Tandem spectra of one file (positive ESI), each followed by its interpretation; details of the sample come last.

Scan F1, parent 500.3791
59.0496 100 C3H7O+
117.0909 36 C6H13O2+
175.1331 14 C9H19O3+
57.0339 8 C3H5O+
Call: [M+NH4]+ of C24H50O9, probably PPG (8), CC(O)COC(C)COC(C)COC(C)COC(C)COC(C)COC(C)COC(C)CO. Class: Organooxygen compounds. Retention 4.6 min.
Candidates for C24H50O9 [M+NH4]+, with the chance of each: PPG (8), CC(O)COC(C)COC(C)COC(C)COC(C)COC(C)COC(C)COC(C)CO 0.72; CC(O)COC(C)COC(C)COC(C)COCC(C)OCC(C)OCC(C)OCC(C)O 0.06; none of these 0.22

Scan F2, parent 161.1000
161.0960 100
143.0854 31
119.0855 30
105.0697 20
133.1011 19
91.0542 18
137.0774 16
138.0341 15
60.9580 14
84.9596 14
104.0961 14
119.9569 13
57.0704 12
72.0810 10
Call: Fragments with one fitting formula: 57.0704 C4H9+. Retention 4.6 min.

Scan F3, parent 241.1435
95.0855 100 C7H11+
194.1903 93
209.1170 63 C12H17O3+
81.0700 58 C6H9+
69.0702 54 C5H9+
121.1011 44 C9H13+
97.1013 41 C7H13+
83.0856 38 C6H11+
177.1638 35
93.0699 32 C7H9+
107.0855 32 C8H11+
55.0548 31 C4H7+
109.1012 29 C8H13+
67.0546 27 C5H7+
Call: Tentative composition C13H21O4+. Retention 4.6 min.

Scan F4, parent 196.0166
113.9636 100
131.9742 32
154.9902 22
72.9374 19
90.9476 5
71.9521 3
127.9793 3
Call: Likely inorganic or metal-containing ion. Retention 4.6 min.

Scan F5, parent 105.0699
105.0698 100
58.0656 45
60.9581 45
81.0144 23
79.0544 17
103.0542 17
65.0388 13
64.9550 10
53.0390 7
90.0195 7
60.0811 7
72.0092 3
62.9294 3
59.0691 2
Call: Tentative composition C8H9+. Retention 4.7 min.

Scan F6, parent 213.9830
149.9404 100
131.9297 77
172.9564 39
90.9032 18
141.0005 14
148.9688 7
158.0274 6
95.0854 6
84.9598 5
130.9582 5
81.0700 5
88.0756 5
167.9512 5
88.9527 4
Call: Likely inorganic or metal-containing ion. This scan alone may not settle the call. Retention 4.7 min.

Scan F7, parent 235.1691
235.1683 100 C15H23O2+ (precursor)
193.9299 99
93.0699 98 C7H9+
121.1012 78 C9H13+
211.9402 65
95.0854 64 C7H11+
133.1012 62 C10H13+
81.0700 59 C6H9+
188.9247 49
107.0855 45 C8H11+
119.0856 44 C9H11+
217.1949 41
67.0545 40 C5H7+
109.1011 36 C8H13+
Call: Composition C15H23O2+; not identified further. Retention 4.7 min.

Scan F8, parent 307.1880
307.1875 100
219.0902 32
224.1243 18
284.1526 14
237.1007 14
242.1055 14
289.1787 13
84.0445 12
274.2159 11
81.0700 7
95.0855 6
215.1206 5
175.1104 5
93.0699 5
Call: Tentative composition C16H28NaO4+. This ion alone may not settle the call. Retention 4.7 min.

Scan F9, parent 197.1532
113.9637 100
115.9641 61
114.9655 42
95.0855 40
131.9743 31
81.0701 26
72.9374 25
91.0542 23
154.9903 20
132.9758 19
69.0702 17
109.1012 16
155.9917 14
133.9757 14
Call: Tentative composition C12H21O2+. Much of the strong signal is not assigned to this ion. Retention 4.7 min.

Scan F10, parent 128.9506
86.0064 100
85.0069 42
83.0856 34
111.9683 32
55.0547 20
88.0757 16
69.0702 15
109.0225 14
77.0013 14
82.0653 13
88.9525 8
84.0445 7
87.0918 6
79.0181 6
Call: Tentative composition C2H3Cl2O2+. The call may need more than this one scan. Much of the strong signal is not assigned to this ion. Retention 4.7 min.

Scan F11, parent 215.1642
95.0855 100 C7H11+
151.9375 63
163.0938 55
81.0700 50 C6H9+
83.0856 39 C6H11+
215.1639 39 C12H23O3+ (precursor)
133.9268 38
109.1013 32 C8H13+
151.1483 30 C11H19+
69.0701 29 C5H9+
121.1012 28 C9H13+
154.0882 24
161.1327 23 C12H17+
174.9539 19
Call: Ion C12H23O3+, likely [M+H]+ of C12H22O3; structure open. Retention 4.7 min.

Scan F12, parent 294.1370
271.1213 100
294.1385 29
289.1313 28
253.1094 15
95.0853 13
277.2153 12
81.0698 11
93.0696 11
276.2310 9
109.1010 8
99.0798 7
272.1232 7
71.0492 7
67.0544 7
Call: Fragments with one fitting formula: 109.1010 C8H13+, 95.0853 C7H11+, 93.0696 C7H9+, 81.0698 C6H9+, 71.0492 C4H7O+, 67.0544 C5H7+. Retention 4.7 min.

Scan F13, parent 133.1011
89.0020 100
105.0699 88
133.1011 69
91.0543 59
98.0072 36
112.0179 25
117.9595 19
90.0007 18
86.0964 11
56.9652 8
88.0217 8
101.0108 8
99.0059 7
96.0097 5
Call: Neutral losses: C2H4 to 105.0699, C3H6 to 91.0543. Fragments with one fitting formula: 105.0699 C8H9+, 91.0543 C7H7+. Possible markers: 91.0543 (benzyl or tropylium). Retention 4.7 min.

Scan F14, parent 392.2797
392.2797 100 C23H38NO4+ (precursor)
190.1227 14 C12H16NO+
222.1492 6 C13H20NO2+
69.0702 2 C5H9+
149.0236 1 C8H5O3+
55.0547 1 C4H7+
281.1135 1
105.0705 1 C8H9+
279.1644 1
69.9826 1
120.1178 1
95.0496 1
Call: Tentative composition C23H38NO4+. Retention 4.7 min.

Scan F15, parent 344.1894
163.1481 100 C12H19+
93.0698 51 C7H9+
81.0701 46 C6H9+
107.0855 44 C8H11+
121.1010 43 C9H13+
159.0654 39 C7H11O4+
88.0395 35 C3H6NO2+
95.0856 29 C7H11+
57.0704 25 C4H9+
67.0546 23 C5H7+
135.0804 13 C9H11O+
109.1013 13 C8H13+
84.9599 12
139.0753 11 C8H11O2+
Call: Ion C17H30NO4S+, likely [M+H]+ of C17H29NO4S; structure open. Retention 4.7 min.

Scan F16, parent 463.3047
285.1846 100 C19H25O2+
267.1741 40
249.1643 20 C19H21+
445.2957 12 C27H41O5+
286.1890 10
463.3034 9 C27H43O6+ (precursor)
85.0649 7 C5H9O+
252.1517 4
193.1006 4
207.1168 4
81.0702 3
Call: Ion C27H43O6+, likely [M+H]+ of C27H42O6; structure open. Class: Steroids and steroid derivatives. Retention 4.7 min.

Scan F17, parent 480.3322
480.3323 100 C27H46NO6+ (precursor)
316.2632 60 C21H34NO+
317.2667 4
288.2673 2
57.0340 2
265.7980 2
432.9413 2
Call: Tentative composition C27H46NO6+. This scan alone may not settle the call. Retention 4.8 min.

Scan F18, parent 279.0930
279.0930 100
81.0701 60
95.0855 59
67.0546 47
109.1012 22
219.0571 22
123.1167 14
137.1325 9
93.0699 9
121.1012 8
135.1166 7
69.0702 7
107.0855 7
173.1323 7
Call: Composition C18H16OP+; not identified further. Retention 4.8 min.

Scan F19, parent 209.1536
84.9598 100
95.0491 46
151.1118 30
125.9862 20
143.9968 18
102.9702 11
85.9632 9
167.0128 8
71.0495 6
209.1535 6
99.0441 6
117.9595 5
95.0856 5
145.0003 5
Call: Ion C13H21O2+, likely [M+H]+ of C13H20O2; structure open. Much of the strong signal is not assigned to this ion. Retention 4.8 min.

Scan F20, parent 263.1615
263.1613 100 C14H24NaO3+ (precursor)
121.1012 15 C9H13+
93.0698 7 C7H9+
81.0700 6 C6H9+
199.0637 6
95.0854 5 C7H11+
107.0853 5 C8H11+
67.0546 5 C5H7+
135.1166 4 C10H15+
161.0966 2 C11H13O+
109.1011 2 C8H13+
69.0701 2 C5H9+
84.9600 2
223.1308 2 C11H20NaO3+
Call: Tentative composition C14H24NaO3+. Retention 4.8 min.

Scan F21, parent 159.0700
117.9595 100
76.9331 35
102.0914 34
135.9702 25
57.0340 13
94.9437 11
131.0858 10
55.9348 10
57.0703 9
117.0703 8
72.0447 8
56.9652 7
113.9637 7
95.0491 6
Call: Fragments with one fitting formula: 117.0703 C9H9+, 57.0703 C4H9+. Retention 4.8 min.

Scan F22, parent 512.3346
184.0733 100 C5H15NO4P+
104.1070 78 C5H14NO+
86.0964 19 C5H12N+
512.3337 9 C24H51NO8P+ (precursor)
124.9997 6 C2H6O4P+
60.0813 6 C3H10N+
Call: Tentatively the lipid LPC 16:0;O (C24H50NO8P, [M+H]+). Retention 4.8 min.

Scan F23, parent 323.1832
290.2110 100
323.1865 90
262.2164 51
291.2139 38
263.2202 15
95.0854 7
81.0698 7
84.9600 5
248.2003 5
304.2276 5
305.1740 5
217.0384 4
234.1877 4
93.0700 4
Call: Fragments with one fitting formula: 95.0854 C7H11+, 81.0698 C6H9+. Retention 4.8 min.

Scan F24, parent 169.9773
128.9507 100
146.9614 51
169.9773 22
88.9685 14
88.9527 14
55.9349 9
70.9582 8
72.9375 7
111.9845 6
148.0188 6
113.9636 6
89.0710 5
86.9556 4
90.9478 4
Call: Likely inorganic or metal-containing ion. Retention 4.8 min.

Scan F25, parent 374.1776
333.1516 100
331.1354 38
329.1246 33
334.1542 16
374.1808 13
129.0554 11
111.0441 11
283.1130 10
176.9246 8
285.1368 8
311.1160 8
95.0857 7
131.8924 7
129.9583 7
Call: Likely metal adduct ion. Retention 4.8 min.

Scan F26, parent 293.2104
275.1991 100
293.2078 93 C18H29O3+ (precursor)
95.0855 55 C7H11+
123.0805 53 C8H11O+
81.0701 48 C6H9+
95.0491 47 C6H7O+
109.0645 46 C7H9O+
93.0698 39 C7H9+
109.1011 35 C8H13+
84.9598 34
121.1011 34 C9H13+
119.0855 33 C9H11+
85.0648 32 C5H9O+
260.2011 32
Call: Composition C18H29O3+; not identified further. Retention 4.8 min.
Candidates for C18H28O3 [M+H]+, with the chance of each: 12,13(S)-EOTrE, CCC=CCC1OC1=CC=CCCCCCCCC(=O)O 0.06; etherolenic acid, CCC=CC=COC=CC=CCCCCCCCC(=O)O 0.04; none of these 0.90

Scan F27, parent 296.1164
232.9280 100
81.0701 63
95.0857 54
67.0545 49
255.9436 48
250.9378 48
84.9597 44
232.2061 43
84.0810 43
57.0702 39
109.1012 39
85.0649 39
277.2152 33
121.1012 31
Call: Fragments with one fitting formula: 121.1012 C9H13+, 109.1012 C8H13+, 95.0857 C7H11+, 85.0649 C5H9O+, 84.0810 C5H10N+, 81.0701 C6H9+, 67.0545 C5H7+, 57.0702 C4H9+. Possible markers: 84.0810 (lysine or pipecolate immonium). Retention 4.8 min.

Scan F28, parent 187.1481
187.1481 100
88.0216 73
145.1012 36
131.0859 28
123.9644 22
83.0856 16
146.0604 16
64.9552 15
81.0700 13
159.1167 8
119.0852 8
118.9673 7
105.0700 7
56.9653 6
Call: Composition C14H19+; not identified further. May be an in-source fragment. Retention 4.9 min.

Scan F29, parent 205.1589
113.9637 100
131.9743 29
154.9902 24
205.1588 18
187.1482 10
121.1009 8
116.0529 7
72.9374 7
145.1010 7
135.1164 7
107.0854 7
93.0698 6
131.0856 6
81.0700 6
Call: Composition C14H21O+; not identified further. Much of the strong signal is not assigned to this ion. Retention 4.9 min.

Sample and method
Sample origin: Mus musculus
Mass spectrometer: Q Exactive
Study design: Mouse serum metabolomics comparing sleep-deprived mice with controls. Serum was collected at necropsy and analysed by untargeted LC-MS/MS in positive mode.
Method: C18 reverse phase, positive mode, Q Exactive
Strain: C57BL/6N
Extract: methanol-water (4:1)
Material: serum
Treatment: sleep deprivation
Data set: ONR Primary - plasma
Keywords: sleep, GNPS, plasma, metabolomics
Repository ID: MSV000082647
